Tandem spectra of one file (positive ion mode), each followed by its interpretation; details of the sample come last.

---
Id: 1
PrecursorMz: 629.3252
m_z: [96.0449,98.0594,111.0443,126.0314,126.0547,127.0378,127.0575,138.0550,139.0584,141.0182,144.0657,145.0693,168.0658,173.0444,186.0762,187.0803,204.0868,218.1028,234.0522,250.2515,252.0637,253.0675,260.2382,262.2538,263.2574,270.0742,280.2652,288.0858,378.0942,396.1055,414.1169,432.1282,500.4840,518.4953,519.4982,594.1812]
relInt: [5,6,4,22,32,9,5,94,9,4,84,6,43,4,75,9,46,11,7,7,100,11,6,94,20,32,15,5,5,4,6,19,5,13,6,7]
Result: Small ions: 168.0658 C8H10NO3+, 144.0657 C6H10NO3+, 138.0550 C7H8NO2+, 96.0449 C5H6NO+. RT 524 s.

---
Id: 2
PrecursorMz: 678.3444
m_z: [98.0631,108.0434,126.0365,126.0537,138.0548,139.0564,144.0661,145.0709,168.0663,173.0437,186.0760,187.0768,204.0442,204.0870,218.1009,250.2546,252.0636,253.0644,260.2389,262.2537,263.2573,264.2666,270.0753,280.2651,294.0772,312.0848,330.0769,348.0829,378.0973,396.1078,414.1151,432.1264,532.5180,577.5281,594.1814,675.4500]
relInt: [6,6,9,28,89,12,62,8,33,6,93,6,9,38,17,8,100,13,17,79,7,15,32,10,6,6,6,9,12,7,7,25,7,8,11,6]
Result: Small ions: 144.0661 C6H10NO3+, 138.0548 C7H8NO2+. RT 532 s.

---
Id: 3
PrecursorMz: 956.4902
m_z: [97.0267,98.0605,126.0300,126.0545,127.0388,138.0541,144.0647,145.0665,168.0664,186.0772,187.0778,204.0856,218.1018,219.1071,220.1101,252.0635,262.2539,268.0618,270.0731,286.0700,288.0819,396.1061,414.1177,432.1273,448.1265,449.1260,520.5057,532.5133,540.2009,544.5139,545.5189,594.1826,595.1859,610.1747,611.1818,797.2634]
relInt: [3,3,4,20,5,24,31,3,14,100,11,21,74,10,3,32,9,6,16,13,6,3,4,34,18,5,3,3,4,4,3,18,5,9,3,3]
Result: Small ions: 144.0647 C6H10NO3+, 127.0388 C6H7O3+. RT 534 s.

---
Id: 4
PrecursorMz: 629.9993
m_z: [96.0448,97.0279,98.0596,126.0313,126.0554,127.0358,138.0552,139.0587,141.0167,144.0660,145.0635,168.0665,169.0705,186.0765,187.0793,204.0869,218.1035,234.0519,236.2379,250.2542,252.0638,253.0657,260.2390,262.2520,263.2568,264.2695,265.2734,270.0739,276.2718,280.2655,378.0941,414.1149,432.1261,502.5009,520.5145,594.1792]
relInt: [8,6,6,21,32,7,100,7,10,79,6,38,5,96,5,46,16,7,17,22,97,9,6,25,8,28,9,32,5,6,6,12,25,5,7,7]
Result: Small ions: 144.0660 C6H10NO3+, 138.0552 C7H8NO2+, 126.0554 C6H8NO2+, 96.0448 C5H6NO+. RT 535 s.

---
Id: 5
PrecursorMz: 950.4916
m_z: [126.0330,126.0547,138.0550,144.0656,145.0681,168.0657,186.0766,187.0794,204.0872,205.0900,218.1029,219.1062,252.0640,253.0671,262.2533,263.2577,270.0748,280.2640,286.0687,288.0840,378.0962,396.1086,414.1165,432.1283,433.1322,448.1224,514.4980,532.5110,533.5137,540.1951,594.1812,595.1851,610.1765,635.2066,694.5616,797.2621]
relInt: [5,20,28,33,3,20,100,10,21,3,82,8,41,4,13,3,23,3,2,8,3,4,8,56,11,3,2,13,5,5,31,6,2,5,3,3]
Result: Small ions: 168.0657 C8H10NO3+, 144.0656 C6H10NO3+, 138.0550 C7H8NO2+. RT 537 s.

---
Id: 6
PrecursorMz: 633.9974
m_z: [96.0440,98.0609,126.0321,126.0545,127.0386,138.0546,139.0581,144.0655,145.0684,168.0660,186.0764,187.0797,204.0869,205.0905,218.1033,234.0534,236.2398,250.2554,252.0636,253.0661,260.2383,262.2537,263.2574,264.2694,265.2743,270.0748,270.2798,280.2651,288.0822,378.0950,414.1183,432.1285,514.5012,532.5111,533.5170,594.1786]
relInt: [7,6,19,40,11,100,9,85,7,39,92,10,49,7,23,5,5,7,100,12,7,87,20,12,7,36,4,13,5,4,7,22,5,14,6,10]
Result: Small ions: 168.0660 C8H10NO3+, 144.0655 C6H10NO3+. RT 538 s.

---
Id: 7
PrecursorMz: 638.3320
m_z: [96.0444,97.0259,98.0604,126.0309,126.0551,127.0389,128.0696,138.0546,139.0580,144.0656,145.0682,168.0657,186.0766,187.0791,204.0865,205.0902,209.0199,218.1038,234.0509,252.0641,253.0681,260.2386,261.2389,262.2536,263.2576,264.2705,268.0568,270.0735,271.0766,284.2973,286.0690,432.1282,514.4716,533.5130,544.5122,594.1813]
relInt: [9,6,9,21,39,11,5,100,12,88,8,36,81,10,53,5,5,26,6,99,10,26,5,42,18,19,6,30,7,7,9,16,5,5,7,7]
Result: Small ions: 168.0657 C8H10NO3+, 144.0656 C6H10NO3+, 127.0389 C6H7O3+, 126.0551 C6H8NO2+, 98.0604 C5H8NO+, 96.0444 C5H6NO+. RT 539 s.

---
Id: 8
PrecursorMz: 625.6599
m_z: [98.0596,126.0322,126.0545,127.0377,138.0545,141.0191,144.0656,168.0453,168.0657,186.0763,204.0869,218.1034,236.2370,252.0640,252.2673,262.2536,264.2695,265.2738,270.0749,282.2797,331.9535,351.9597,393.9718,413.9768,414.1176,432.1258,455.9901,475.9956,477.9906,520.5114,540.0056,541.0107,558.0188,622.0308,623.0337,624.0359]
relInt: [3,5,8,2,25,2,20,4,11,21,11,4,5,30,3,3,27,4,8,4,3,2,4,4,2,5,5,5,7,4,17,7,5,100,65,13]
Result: Small ions: 168.0657 C8H10NO3+, 144.0656 C6H10NO3+. RT 541 s.

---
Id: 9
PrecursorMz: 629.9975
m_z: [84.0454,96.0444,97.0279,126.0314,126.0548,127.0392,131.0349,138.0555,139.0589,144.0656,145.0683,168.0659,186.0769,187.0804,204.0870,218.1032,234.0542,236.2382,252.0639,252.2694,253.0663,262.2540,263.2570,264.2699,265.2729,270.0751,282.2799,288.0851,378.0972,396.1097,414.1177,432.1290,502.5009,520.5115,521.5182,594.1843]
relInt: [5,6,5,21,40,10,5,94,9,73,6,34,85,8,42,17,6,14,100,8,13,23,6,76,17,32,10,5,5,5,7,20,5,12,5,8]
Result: Small ions: 168.0659 C8H10NO3+, 144.0656 C6H10NO3+, 138.0555 C7H8NO2+, 127.0392 C6H7O3+, 96.0444 C5H6NO+. RT 541 s.

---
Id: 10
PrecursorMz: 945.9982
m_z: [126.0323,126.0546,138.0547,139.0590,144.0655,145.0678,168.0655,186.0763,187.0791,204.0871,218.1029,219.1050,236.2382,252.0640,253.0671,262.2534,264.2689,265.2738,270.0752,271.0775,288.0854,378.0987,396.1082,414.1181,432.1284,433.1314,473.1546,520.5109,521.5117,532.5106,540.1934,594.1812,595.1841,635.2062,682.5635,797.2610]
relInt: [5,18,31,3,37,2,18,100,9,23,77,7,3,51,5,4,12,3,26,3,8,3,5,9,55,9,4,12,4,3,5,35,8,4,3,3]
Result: Small ions: 168.0655 C8H10NO3+, 144.0655 C6H10NO3+. RT 542 s.

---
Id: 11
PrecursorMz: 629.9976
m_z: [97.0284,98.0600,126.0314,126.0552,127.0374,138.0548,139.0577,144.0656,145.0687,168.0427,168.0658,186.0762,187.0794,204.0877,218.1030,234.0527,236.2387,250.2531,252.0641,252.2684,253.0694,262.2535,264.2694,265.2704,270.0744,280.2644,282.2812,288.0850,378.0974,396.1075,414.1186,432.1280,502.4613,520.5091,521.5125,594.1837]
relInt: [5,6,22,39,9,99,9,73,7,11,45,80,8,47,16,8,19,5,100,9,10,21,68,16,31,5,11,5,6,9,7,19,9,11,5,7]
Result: Small ions: 168.0658 C8H10NO3+, 144.0656 C6H10NO3+, 138.0548 C7H8NO2+, 126.0552 C6H8NO2+, 98.0600 C5H8NO+, 97.0284 C5H5O2+. RT 543 s.

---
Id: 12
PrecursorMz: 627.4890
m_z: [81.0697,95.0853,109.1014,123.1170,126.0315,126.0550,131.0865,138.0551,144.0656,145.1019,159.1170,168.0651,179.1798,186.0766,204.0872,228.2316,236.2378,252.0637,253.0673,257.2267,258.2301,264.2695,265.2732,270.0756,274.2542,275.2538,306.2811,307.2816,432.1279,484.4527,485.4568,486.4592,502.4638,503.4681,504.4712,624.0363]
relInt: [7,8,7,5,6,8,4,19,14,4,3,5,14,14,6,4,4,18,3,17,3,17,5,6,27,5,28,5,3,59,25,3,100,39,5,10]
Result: Small ions: 144.0656 C6H10NO3+, 138.0551 C7H8NO2+, 126.0550 C6H8NO2+, 123.1170 C9H15+, 109.1014 C8H13+, 95.0853 C7H11+, 81.0697 C6H9+. RT 546 s.

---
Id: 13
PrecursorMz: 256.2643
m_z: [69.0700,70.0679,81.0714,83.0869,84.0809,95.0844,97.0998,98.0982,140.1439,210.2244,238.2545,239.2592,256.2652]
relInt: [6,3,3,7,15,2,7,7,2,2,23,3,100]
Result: Small ions: 140.1439 C9H18N+, 84.0809 C5H10N+, 69.0700 C5H9+. RT 551 s.

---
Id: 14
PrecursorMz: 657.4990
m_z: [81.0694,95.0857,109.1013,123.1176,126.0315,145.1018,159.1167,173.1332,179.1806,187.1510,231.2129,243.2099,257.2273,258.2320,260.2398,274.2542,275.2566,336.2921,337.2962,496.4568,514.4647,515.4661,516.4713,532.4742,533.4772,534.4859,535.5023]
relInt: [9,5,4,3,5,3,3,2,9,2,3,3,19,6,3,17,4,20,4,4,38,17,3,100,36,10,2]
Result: Small ions: 95.0857 C7H11+, 81.0694 C6H9+. RT 553 s.

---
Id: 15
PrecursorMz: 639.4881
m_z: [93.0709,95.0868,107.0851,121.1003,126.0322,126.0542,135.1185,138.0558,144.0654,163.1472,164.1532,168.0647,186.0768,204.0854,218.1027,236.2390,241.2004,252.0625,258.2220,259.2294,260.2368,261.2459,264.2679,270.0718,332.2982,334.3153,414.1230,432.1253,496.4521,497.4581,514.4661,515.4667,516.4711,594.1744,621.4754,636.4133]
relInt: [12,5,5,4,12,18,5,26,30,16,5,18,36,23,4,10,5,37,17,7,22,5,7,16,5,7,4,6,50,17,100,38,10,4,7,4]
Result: Small ions: 163.1472 C12H19+, 144.0654 C6H10NO3+, 107.0851 C8H11+. RT 555 s.

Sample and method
Source given for the study: food metagenome
Mass spectrometer: maXis
Study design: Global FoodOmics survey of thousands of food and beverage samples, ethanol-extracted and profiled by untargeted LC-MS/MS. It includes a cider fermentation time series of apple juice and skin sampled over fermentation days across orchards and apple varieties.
Extract: ethanol-water
Method: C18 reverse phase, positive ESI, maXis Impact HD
Material: food
Dataset: GFOP - Food - Plate1-26;28
